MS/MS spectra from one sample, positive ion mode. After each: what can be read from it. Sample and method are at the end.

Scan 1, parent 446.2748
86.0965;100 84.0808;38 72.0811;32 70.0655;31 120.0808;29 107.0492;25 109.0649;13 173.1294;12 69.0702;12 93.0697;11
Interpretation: Fragments with one fitting formula: 120.0808 C8H10N+, 109.0649 C7H9O+, 93.0697 C7H9+, 86.0965 C5H12N+, 84.0808 C5H10N+, 72.0811 C4H10N+, 70.0655 C4H8N+, 69.0702 C5H9+. Often a marker: 120.0808 (phenylalanine immonium), 86.0965 (leucine or isoleucine immonium), 84.0808 (lysine or pipecolate immonium); isomers are possible. Retention 197 s.

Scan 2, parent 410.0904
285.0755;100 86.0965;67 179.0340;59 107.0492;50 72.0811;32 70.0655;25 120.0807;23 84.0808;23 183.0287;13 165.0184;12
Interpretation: Fragments with one fitting formula: 120.0807 C8H10N+, 86.0965 C5H12N+, 84.0808 C5H10N+, 72.0811 C4H10N+, 70.0655 C4H8N+. Often a marker: 120.0807 (phenylalanine immonium), 86.0965 (leucine or isoleucine immonium), 84.0808 (lysine or pipecolate immonium); isomers are possible. Retention 166 s.

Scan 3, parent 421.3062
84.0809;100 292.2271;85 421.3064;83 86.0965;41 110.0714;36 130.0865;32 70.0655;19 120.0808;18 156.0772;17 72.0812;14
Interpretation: Tentative formulas, best first: C24H41N2O4+, score 0.54. If right, neutral C24H40N2O4, [M+H]+. If C24H41N2O4+: fragments: 292.2271 C18H30NO2+, 130.0865 C6H12NO2+, 120.0808 C8H10N+, 86.0965 C5H12N+, 84.0809 C5H10N+, 72.0812 C4H10N+, 70.0655 C4H8N+. Retention 193 s.

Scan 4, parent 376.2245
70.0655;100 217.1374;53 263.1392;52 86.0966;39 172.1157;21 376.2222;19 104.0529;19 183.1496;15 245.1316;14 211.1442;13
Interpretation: Ion C20H30N3O4+, likely [M+H]+ of C20H29N3O4; structure open. Retention 186 s.
Peak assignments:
m/z 70.0655 C4H8N+
m/z 86.0966 C5H12N+
m/z 183.1496 C10H19N2O+
m/z 211.1442 C11H19N2O2+
m/z 245.1316 C19H17+
m/z 263.1392 C14H19N2O3+
m/z 376.2222 precursor

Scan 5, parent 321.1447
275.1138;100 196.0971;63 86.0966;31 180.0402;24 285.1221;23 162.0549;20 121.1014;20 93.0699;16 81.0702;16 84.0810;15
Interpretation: Ion formula probably C16H21N2O5+. A better scan would help confirm this. Retention 195 s.
Peak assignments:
m/z 81.0702 C6H9+
m/z 84.0810 C5H10N+
m/z 86.0966 C5H12N+
m/z 93.0699 C7H9+
m/z 121.1014 C9H13+
m/z 162.0549 C9H8NO2+
m/z 196.0971 C10H14NO3+

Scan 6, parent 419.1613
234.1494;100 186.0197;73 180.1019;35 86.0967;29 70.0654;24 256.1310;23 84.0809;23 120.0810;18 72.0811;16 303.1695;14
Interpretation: Ion formula probably C19H28N2NaO5S+. Retention 197 s.
Peak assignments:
m/z 70.0654 C4H8N+
m/z 72.0811 C4H10N+
m/z 84.0809 C5H10N+
m/z 86.0967 C5H12N+
m/z 120.0810 C8H10N+
m/z 180.1019 C10H14NO2+
m/z 234.1494 C14H20NO2+
m/z 256.1310 C14H19NNaO2+

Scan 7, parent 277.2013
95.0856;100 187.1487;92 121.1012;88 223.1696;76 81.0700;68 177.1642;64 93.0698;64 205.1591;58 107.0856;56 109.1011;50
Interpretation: Mass differences fit 3 H2O to 223.1696. Retention 196 s.

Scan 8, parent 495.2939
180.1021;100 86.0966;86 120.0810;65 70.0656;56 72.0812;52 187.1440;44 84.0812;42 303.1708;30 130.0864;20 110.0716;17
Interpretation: Fragments with one fitting formula: 130.0864 C6H12NO2+, 120.0810 C8H10N+, 86.0966 C5H12N+, 84.0812 C5H10N+, 72.0812 C4H10N+, 70.0656 C4H8N+. Often a marker: 120.0810 (phenylalanine immonium), 84.0812 (lysine or pipecolate immonium), 70.0656 (proline immonium); isomers are possible. Retention 195 s.

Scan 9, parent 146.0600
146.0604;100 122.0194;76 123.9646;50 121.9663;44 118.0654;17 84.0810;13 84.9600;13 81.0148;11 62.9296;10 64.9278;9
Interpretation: Ion formula probably C9H8NO+. Much of the strong signal is not assigned to this ion. Retention 189 s.

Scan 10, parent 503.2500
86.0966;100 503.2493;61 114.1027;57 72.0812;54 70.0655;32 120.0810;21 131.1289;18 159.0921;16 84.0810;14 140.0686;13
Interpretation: Ion C25H35N4O7+, likely [M+H]+ of C25H34N4O7; structure open. A better scan would help confirm this. Retention 188 s.
Peak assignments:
m/z 70.0655 C4H8N+
m/z 72.0812 C4H10N+
m/z 84.0810 C5H10N+
m/z 86.0966 C5H12N+
m/z 114.1027 C5H12N3+
m/z 120.0810 C8H10N+
m/z 131.1289 C5H15N4+
m/z 140.0686 C5H8N4O+•
m/z 159.0921 C10H11N2+
m/z 503.2493 precursor

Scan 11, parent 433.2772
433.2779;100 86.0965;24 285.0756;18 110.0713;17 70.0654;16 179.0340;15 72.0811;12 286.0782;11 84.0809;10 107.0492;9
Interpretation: Ion formula probably C18H37N6O6+. This ion alone may not settle the call. Retention 165 s.
Peak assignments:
m/z 70.0654 C4H8N+
m/z 72.0811 C4H10N+
m/z 84.0809 C5H10N+
m/z 86.0965 C5H12N+
m/z 107.0492 C7H7O+
m/z 110.0713 C5H8N3+
m/z 179.0340 C9H7O4+
m/z 433.2779 precursor

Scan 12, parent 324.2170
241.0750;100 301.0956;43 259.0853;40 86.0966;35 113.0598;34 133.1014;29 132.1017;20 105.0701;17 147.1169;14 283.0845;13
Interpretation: The ion is C18H30NO4+. Retention 199 s.
Peak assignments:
m/z 86.0966 C5H12N+
m/z 105.0701 C8H9+
m/z 113.0598 C6H9O2+
m/z 132.1017 C6H14NO2+
m/z 133.1014 C10H13+
m/z 147.1169 C11H15+

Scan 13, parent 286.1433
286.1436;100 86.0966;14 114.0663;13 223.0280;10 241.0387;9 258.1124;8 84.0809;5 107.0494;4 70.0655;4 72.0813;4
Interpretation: Mass differences fit C2H4 to 258.1124. Fragments with one fitting formula: 114.0663 C4H8N3O+, 107.0494 C7H7O+, 86.0966 C5H12N+, 84.0809 C5H10N+, 72.0813 C4H10N+, 70.0655 C4H8N+. Often a marker: 84.0809 (lysine or pipecolate immonium), 70.0655 (proline immonium); isomers are possible. Retention 157 s.

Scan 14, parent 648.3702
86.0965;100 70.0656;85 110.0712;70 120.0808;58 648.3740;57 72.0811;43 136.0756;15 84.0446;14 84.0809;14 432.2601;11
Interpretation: Fragments with one fitting formula: 120.0808 C8H10N+, 110.0712 C5H8N3+, 86.0965 C5H12N+, 84.0809 C5H10N+, 84.0446 C4H6NO+, 72.0811 C4H10N+, 70.0656 C4H8N+. Often a marker: 120.0808 (phenylalanine immonium), 110.0712 (histidine immonium), 86.0965 (leucine or isoleucine immonium); isomers are possible. Retention 197 s.

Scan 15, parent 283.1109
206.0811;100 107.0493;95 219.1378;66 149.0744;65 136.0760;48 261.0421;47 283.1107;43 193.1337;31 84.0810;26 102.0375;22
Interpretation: Ion C13H19N2O3S+, likely [M+H]+ of C13H18N2O3S; structure open. Likely class: Carboxylic acids and derivatives. Retention 194 s.
Possible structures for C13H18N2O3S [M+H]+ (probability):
O=C(CCNC(=O)Cc1ccc(O)cc1)NCCS (in silico), p=15%
something else, p=85%
Peak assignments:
m/z 84.0810 C5H10N+
m/z 102.0375 C4H8NS+
m/z 107.0493 C7H7O+
m/z 136.0760 C8H10NO+
m/z 149.0744 C5H13N2OS+
m/z 193.1337 C11H17N2O+
m/z 206.0811 C11H12NO3+
m/z 283.1107 precursor
